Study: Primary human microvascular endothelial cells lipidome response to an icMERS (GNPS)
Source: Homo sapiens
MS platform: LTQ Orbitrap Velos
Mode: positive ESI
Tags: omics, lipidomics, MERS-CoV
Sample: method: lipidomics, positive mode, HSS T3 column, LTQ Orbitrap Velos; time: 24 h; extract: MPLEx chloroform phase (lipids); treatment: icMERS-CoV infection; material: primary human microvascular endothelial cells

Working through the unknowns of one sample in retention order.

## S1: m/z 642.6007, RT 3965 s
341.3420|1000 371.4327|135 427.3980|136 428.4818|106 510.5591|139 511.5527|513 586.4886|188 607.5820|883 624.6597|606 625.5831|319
Ion formula probably C39H80NO5+.

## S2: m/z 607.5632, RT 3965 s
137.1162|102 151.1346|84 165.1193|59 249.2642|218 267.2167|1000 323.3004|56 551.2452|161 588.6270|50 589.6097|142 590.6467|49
Ion formula probably C39H75O4+. This scan alone may not settle the call.

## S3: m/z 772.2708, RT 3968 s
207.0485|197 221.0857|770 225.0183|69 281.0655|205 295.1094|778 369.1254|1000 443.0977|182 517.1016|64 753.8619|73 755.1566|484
Reads as siloxane background ion. This scan alone may not settle the call.

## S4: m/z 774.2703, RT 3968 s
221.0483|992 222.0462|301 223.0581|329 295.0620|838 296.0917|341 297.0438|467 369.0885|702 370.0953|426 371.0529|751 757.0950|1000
Reads as siloxane background ion. This scan alone may not settle the call.

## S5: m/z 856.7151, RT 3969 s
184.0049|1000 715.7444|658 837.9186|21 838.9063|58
Ion formula probably C50H99NO7P+. This scan alone may not settle the call. Much of the strong signal is not assigned to this ion.

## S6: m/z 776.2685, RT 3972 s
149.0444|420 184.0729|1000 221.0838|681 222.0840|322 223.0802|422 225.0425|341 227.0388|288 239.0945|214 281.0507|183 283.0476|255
Reads as siloxane background ion. This scan alone may not settle the call.

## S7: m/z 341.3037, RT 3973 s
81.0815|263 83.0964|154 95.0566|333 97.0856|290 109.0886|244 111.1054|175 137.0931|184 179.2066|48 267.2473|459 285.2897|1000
Ion formula probably C21H41O3+. This scan alone may not settle the call.

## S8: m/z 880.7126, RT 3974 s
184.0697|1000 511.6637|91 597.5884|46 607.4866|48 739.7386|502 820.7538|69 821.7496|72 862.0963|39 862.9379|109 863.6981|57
Ion formula probably C52H99NO7P+.
